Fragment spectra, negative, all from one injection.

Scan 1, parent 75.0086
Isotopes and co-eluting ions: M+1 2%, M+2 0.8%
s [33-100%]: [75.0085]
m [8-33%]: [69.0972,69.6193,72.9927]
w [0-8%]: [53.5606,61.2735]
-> Composition C2H3O3-; not identified further. This scan alone may not settle the call. RT = 2.3 min Energy setting: 35.

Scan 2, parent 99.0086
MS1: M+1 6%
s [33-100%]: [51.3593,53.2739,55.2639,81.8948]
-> Ion formula probably C4H3O3-. Another ion of the same compound would help confirm this. Much of the strong signal is not assigned to this ion. RT = 2.3 min Energy setting: 35.

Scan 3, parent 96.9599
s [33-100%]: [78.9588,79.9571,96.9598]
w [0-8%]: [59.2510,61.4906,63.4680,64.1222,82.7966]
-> Reads as inorganic or metal-containing ion. This scan alone may not settle the call. RT = 2.3 min Energy setting: 35.

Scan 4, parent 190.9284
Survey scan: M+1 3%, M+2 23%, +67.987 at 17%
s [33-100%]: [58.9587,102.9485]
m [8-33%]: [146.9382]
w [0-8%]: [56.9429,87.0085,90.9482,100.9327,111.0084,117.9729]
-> Reads as inorganic or metal-containing ion. RT = 2.3 min Energy setting: 35.

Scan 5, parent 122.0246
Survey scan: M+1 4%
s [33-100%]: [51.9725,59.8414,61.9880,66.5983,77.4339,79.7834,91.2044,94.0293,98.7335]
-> Ion formula probably C6H4NO2-. This scan alone may not settle the call. Much of the strong signal is not assigned to this ion. RT = 2.3 min Energy setting: 35.

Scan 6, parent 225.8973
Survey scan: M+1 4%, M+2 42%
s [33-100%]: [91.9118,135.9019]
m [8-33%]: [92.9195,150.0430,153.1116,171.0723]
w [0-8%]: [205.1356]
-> Reads as inorganic or metal-containing ion. RT = 2.3 min Energy setting: 35.

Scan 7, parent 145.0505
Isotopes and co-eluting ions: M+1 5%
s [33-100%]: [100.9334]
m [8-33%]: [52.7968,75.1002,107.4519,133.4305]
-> Composition C6H9O4-; not identified further. This scan alone may not settle the call. Much of the strong signal is not assigned to this ion. RT = 2.4 min Energy setting: 35.

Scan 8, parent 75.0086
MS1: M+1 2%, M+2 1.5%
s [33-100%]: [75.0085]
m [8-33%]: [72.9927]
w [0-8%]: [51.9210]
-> Composition C2H3O3-; not identified further. This scan alone may not settle the call. RT = 2.4 min Energy setting: 35.

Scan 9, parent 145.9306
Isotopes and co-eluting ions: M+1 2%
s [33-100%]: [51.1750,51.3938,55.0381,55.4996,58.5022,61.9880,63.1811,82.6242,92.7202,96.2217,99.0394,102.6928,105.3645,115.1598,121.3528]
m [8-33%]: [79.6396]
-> Reads as inorganic or metal-containing ion. This scan alone may not settle the call. RT = 2.4 min Energy setting: 35.

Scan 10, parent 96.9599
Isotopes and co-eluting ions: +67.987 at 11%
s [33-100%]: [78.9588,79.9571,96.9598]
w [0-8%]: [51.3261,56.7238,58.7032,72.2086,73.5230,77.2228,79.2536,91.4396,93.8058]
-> Reads as inorganic or metal-containing ion. This scan alone may not settle the call. RT = 2.4 min Energy setting: 35.

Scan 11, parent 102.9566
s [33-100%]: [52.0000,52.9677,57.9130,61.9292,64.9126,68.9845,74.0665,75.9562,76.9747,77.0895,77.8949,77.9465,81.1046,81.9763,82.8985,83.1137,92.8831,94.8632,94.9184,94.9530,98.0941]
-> Reads as inorganic or metal-containing ion. RT = 2.4 min Energy setting: 35.

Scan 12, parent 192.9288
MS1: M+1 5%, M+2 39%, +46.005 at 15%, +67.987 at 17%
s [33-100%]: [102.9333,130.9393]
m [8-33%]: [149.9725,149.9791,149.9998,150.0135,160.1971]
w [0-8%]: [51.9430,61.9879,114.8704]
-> Reads as inorganic or metal-containing ion. RT = 2.4 min Energy setting: 35.

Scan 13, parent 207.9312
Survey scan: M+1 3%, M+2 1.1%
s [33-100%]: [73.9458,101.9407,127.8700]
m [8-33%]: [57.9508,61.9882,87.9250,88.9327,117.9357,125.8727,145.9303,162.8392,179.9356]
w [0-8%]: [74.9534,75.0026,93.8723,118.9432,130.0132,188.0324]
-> Reads as inorganic or metal-containing ion. RT = 2.4 min Energy setting: 35.

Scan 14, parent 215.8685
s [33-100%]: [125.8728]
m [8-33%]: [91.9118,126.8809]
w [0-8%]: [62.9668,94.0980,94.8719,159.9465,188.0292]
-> Reads as inorganic or metal-containing ion. RT = 2.4 min Energy setting: 35.

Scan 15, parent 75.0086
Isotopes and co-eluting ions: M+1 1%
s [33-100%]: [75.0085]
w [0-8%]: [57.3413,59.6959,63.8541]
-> Composition C2H3O3-; not identified further. This scan alone may not settle the call. RT = 2.4 min Energy setting: 35.

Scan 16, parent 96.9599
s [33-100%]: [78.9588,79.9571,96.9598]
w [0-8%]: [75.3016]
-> Reads as inorganic or metal-containing ion. This scan alone may not settle the call. RT = 2.5 min Energy setting: 35.

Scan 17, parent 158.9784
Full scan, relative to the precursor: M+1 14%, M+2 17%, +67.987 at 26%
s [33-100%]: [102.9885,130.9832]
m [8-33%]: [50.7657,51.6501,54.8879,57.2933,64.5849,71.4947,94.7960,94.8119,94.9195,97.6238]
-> Reads as magnesium adduct ion (MgC3H3O6-). This scan alone may not settle the call. RT = 2.5 min Energy setting: 35.

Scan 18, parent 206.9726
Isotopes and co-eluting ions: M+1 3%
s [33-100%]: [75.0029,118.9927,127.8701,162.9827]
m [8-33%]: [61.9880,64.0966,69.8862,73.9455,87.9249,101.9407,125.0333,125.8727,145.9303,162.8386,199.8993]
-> Reads as inorganic or metal-containing ion. RT = 2.5 min Energy setting: 35.

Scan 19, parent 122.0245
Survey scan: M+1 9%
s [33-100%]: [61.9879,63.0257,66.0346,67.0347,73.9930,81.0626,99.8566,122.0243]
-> Ion formula probably C6H4NO2-. This scan alone may not settle the call. Much of the strong signal is not assigned to this ion. RT = 2.5 min Energy setting: 35.

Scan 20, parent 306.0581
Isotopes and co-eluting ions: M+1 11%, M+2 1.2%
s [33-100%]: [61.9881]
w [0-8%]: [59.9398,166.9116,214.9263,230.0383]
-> Candidate ion formulas, none certain: C9H12N3O9- (score 0.89, explains 72%); C15H10F2NO4- (score 0.09, explains 72%). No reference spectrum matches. RT = 2.5 min Energy setting: 35.

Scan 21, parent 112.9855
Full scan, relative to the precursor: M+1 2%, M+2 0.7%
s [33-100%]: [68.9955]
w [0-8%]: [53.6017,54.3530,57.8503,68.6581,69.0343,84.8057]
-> [M-H]- of C2HF3O2, probably Trifluoroacetic acid, O=C(O)C(F)(F)F. This scan alone may not settle the call. RT = 2.5 min Energy setting: 35.
Fragment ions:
- m/z 68.9955 CF3- (CO2 lost)
Chance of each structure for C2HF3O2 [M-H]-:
- Trifluoroacetic acid, O=C(O)C(F)(F)F: 77%
- not listed: 23%

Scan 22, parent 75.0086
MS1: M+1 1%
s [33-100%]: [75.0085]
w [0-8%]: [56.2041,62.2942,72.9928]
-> Composition C2H3O3-; not identified further. This scan alone may not settle the call. RT = 2.5 min Energy setting: 35.

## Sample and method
Organism: Vibrio cholerae
MS platform: Thermo Fusion Orbitrap
Genotype: wild type
Material: bacterial cells
Method: rp neg
Strain: N16961 background
This injection: sample source: Bacterial origin
Dataset: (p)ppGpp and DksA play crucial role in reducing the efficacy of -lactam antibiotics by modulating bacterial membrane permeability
